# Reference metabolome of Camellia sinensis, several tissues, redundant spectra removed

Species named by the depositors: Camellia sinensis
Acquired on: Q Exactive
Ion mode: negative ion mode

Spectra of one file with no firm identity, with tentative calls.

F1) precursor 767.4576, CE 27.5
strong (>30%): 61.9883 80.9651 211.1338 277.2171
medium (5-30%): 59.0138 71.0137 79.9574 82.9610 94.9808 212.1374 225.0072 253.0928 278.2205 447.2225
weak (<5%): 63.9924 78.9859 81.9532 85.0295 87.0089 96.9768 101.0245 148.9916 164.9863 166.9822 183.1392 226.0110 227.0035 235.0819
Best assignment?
Low-mass fragments fit 71.0137 C3H3O2-, 59.0138 C2H3O2-.

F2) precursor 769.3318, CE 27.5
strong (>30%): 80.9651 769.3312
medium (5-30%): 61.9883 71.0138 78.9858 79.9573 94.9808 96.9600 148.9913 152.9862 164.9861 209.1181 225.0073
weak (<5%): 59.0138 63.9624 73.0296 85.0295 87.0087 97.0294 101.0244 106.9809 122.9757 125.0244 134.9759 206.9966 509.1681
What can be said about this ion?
Low-mass fragments fit 125.0244 C6H5O3-, 71.0138 C3H3O2-.

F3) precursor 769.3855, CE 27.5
strong (>30%): 59.0138 [C2H3O2-] 71.0138 [C3H3O2-] 96.9601 101.0244 [C4H5O3-] 665.3742 [C32H57O14- (loss of C3H4O4)] 683.3842 725.3959 [C34H61O16- (loss of CO2)]
medium (5-30%): 61.9883 72.9931 [C2HO3-] 73.0294 [C3H5O2-] 83.0140 [C4H3O2-] 85.0295 [C4H5O2-] 87.0087 [C3H3O3-] 89.0244 [C3H5O3-] 95.0138 [C5H3O2-] 95.9762 99.0090 [C4H3O3-] 113.0245 [C5H5O3-] 119.0349 [C4H7O4-] 125.0243 [C6H5O3-] 201.1494 [C11H21O3-] 503.3210 521.3323 [C26H49O10-] 666.3777 684.3896 726.3960
weak (<5%): 57.0344 [C3H5O-] 75.0087 79.9573 80.9653 97.0294 [C5H5O2-] 111.0090 [C5H3O3-] 137.0242 159.0300 187.1341 [C10H19O3-] 359.2798
What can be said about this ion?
Likely formula C35H62O18 ([M-H]-, ion C35H61O18-).

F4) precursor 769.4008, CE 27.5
strong (>30%): 71.0138 [C3H3O2-] 171.1026 [C9H15O3-] 209.1181 [C12H17O3-] 223.0973 [C12H15O4-] 291.1964 [C18H27O3-] 309.2068 [C18H29O4-]
medium (5-30%): 59.0138 [C2H3O2-] 83.0500 [C5H7O-] 89.0243 [C3H5O3-] 97.0294 [C5H5O2-] 101.0245 [C4H5O3-] 109.0660 [C7H9O-] 111.0453 [C6H7O2-] 113.0245 [C5H5O3-] 125.0969 [C8H13O-] 153.0915 [C9H13O2-] 155.1077 [C9H15O2-] 161.0973 [C11H13O-] 163.1128 [C11H15O-] 179.1078 [C11H15O2-] 185.1181 [C10H17O3-] 197.1183 [C11H17O3-] 201.1130 [C10H17O4-] 205.0866 [C12H13O3-] 207.1023 [C12H15O3-] 213.1127 [C11H17O4-] 225.1129 [C12H17O4-] 227.1287 [C12H19O4-] 235.0818 253.0928 [C9H17O8-] 289.1812 [C18H25O3-] 305.1756 [C18H25O4-] 307.1923 [C18H27O4-] 459.1874 [C21H31O11-] 751.3894 769.4000 [precursor]
Best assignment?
Ion formula probably C39H61O15-.

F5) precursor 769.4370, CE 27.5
strong (>30%): 197.1181 [C11H17O3-] 293.2120 [C18H29O3-]
medium (5-30%): 59.0137 [C2H3O2-] 169.1233 [C10H17O2-] 195.1386 [C12H19O2-] 198.1208 253.0928 [C9H17O8-] 275.2010 433.2063
weak (<5%): 61.9882 71.0137 101.0243 171.1021 209.1181 223.1338 235.0817 294.2160 529.3011
Which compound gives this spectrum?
Ion formula probably C40H65O14-.

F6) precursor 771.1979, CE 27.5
strong (>30%): 271.0244 300.0273 [C15H8O7-•] 301.0343 771.1984 [precursor]
medium (5-30%): 107.0138 151.0036 178.9985 243.0295 [C13H7O5-] 255.0297 272.0295
weak (<5%): 65.0031 109.0294 121.0294 163.0034 226.0262 227.0350 [C13H7O4-] 245.0446 254.0221 256.0333 273.0393 302.0380
What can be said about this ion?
[M-H]- of C33H40O21; a weak lead is CC1OC(OCC2OC(Oc3c(-c4ccc(O)c(O)c4)oc4cc(O)cc(O)c4c3=O)C(O)C(O)C2OC2OC(CO)C(O)C(O)C2O)C(O)C(O)C1O or something close to it. Class: Flavonoids.
Ranked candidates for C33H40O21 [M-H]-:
  quercetin-3-O-glc-1-3-rham-1-6-glucoside, CC1OC(OCC2OC(Oc3c(-c4ccc(O)c(O)c4)oc4cc(O)cc(O)c4c3=O)C(O)C(O)C2O)C(O)C(OC2OC(CO)C(O)C(O)C2O)C1O (0.19)
  Peruvianoside III, CC1OC(OCC2OC(Oc3c(-c4ccc(O)c(O)c4)oc4cc(O)cc(O)c4c3=O)C(OC3OC(CO)C(O)C(O)C3O)C(O)C2O)C(O)C(O)C1O (0.17)
  Quercetin 3-(2G-rhamnosylgentiobioside), CC1OC(OC2C(Oc3c(-c4ccc(O)c(O)c4)oc4cc(O)cc(O)c4c3=O)OC(COC3OC(CO)C(O)C(O)C3O)C(O)C2O)C(O)C(O)C1O (0.07)
  CC1OC(OCC2OC(Oc3c(-c4ccc(O)c(O)c4)oc4cc(O)cc(O)c4c3=O)C(O)C(O)C2OC2OC(CO)C(O)C(O)C2O)C(O)C(O)C1O (0.03)
  not listed (0.54)

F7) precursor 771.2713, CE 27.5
strong (>30%): 59.0138 [C2H3O2-] 71.0138 [C3H3O2-] 149.0244 [C8H5O3-] 150.0323 [C8H6O3-•] 165.0556 [C9H9O3-] 329.1392 [C19H21O5-] 475.1974 [C25H31O9-] 619.2392 [C31H39O13- (loss of C4H8O6)] 637.2495 [C31H41O14- (loss of C4H6O5)] 679.2601 [C33H43O15- (loss of C2H4O4)]
medium (5-30%): 73.0295 [C3H5O2-] 83.0137 [C4H3O2-] 85.0295 [C4H5O2-] 87.0089 [C3H3O3-] 96.9601 101.0244 [C4H5O3-] 113.0244 [C5H5O3-] 122.0374 125.0245 [C6H5O3-] 133.0296 [C8H5O2-] 149.0607 [C9H9O2-] 164.0480 [C9H8O3-•] 166.0635 181.0868 [C10H13O3-] 195.0670 [C10H11O4-] 314.1164 [C18H18O5-•] 327.1445 [C16H23O7-] 439.1062 471.1865 [C22H31O11-] 476.1996 489.2042 531.2086 [C24H35O13-] 620.2397 667.2571 680.2635 727.2805
Annotation?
Ion formula probably C35H47O19-.

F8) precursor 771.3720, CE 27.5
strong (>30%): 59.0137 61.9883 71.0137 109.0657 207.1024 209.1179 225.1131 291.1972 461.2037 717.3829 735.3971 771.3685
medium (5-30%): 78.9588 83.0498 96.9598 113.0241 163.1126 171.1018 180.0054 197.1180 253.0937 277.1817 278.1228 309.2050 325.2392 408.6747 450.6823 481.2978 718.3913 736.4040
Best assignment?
Mass differences fit HCl to 735.3971. Low-mass fragments fit 113.0241 C5H5O3-, 71.0137 C3H3O2-, 59.0137 C2H3O2-.

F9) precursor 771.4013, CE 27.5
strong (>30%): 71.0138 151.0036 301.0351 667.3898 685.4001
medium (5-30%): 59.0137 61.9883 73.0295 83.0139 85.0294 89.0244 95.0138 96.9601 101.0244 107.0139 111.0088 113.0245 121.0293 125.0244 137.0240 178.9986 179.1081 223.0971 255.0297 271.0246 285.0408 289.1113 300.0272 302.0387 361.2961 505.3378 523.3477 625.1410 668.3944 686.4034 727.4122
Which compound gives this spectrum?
Mass differences fit CO2 to 727.4122, C3H2O3 to 685.4001. Low-mass fragments fit 125.0244 C6H5O3-, 113.0245 C5H5O3-, 111.0088 C5H3O3-, 101.0244 C4H5O3-, 95.0138 C5H3O2-, 89.0244 C3H5O3-, 85.0294 C4H5O2-, 83.0139 C4H3O2-, 73.0295 C3H5O2-, 71.0138 C3H3O2-, 59.0137 C2H3O2-.

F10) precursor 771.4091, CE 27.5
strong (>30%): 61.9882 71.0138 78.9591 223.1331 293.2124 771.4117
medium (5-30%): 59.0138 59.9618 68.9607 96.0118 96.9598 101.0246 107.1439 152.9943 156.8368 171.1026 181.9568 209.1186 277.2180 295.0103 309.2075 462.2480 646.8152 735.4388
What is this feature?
Low-mass fragments fit 101.0246 C4H5O3-, 71.0138 C3H3O2-, 59.0138 C2H3O2-.

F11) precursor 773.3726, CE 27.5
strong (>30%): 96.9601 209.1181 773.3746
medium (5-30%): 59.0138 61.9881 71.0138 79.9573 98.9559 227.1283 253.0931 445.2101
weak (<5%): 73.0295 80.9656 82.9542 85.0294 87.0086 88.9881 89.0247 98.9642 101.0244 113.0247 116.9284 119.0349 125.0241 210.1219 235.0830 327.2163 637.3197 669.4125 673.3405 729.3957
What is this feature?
Low-mass fragments fit 71.0138 C3H3O2-, 59.0138 C2H3O2-.

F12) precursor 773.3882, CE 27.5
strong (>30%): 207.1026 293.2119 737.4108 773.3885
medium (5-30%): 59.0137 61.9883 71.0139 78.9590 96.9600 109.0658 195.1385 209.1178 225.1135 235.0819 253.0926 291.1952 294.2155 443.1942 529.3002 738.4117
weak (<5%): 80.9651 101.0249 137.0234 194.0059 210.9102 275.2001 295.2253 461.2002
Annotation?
Mass differences fit HCl to 737.4108. Low-mass fragments fit 109.0658 C7H9O-, 71.0139 C3H3O2-, 59.0137 C2H3O2-.

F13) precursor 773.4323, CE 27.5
strong (>30%): 209.1181 [C12H17O3-] 327.2173 [C18H31O5-]
medium (5-30%): 71.0138 [C3H3O2-] 85.0295 [C4H5O2-] 96.9600 171.1026 [C9H15O3-] 210.1216 211.1339 [C12H19O3-] 227.1287 [C12H19O4-] 229.1445 [C12H21O4-] 235.0820 [C9H15O7-] 253.0927 [C9H17O8-] 309.2069 [C18H29O4-] 328.2208
weak (<5%): 59.0138 [C2H3O2-] 82.9540 83.0502 [C5H7O-] 89.0244 101.0244 [C4H5O3-] 113.0242 161.0455 163.1129 [C11H15O-] 165.1281 291.1962 563.3064
Identity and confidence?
Ion formula probably C39H65O15-.

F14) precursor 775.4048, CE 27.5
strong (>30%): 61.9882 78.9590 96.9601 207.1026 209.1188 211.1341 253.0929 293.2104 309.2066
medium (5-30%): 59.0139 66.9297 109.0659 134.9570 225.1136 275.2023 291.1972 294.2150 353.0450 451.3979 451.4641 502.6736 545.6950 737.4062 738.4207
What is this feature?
Low-mass fragments fit 109.0659 C7H9O-, 59.0139 C2H3O2-.

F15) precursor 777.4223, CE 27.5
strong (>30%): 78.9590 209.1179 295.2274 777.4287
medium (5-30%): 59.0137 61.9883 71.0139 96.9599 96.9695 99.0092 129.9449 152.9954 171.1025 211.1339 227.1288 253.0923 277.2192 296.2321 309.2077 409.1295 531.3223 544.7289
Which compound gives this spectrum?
Low-mass fragments fit 99.0092 C4H3O3-, 71.0139 C3H3O2-, 59.0137 C2H3O2-.

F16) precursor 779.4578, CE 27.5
strong (>30%): 779.4579 [precursor]
medium (5-30%): 59.0137 [C2H3O2-] 71.0138 [C3H3O2-] 75.0087 [C2H3O3-] 85.0294 [C4H5O2-] 89.0244 [C3H5O3-] 99.0087 [C4H3O3-] 101.0243 [C4H5O3-] 113.0244 [C5H5O3-]
weak (<5%): 55.0186 57.0345 [C3H5O-] 58.0058 61.9881 68.9981 [C3HO2-] 69.0346 72.9931 [C2HO3-] 73.0294 [C3H5O2-] 83.0141 [C4H3O2-] 87.0087 [C3H3O3-] 95.0138 [C5H3O2-] 96.9601 97.0293 111.0093 112.0169 119.0349 [C4H7O4-] 139.0041 157.0140 161.0451 209.1181 [C12H17O3-] 211.1337 [C12H19O3-] 239.1278 273.1696 439.3569 509.3966 553.3960 599.3953
What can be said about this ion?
[M-H]- of C42H68O13; a weak lead is CC1(C)CCC2(C)C(O)CC3(C)C(=CCC4C5(C)CCC(OC6OC(C(=O)O)C(O)C(O)C6OC6OC(CO)C(O)C(O)C6O)C(C)(C)C5CCC43C)C2C1 or something close to it. Class: Prenol lipids.
Ranked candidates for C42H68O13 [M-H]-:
  Azukisaponin I, CC1(C)CC(O)C2(C)CCC3(C)C(=CCC4C5(C)CCC(OC6OC(C(=O)O)C(O)C(O)C6OC6OC(CO)C(O)C(O)C6O)C(C)(C)C5CCC43C)C2C1 (0.14)
  CC1(C)CCC2(C)C(O)CC3(C)C(=CCC4C5(C)CCC(OC6OC(C(=O)O)C(O)C(O)C6OC6OC(CO)C(O)C(O)C6O)C(C)(C)C5CCC43C)C2C1 (0.07)
  not listed (0.79)
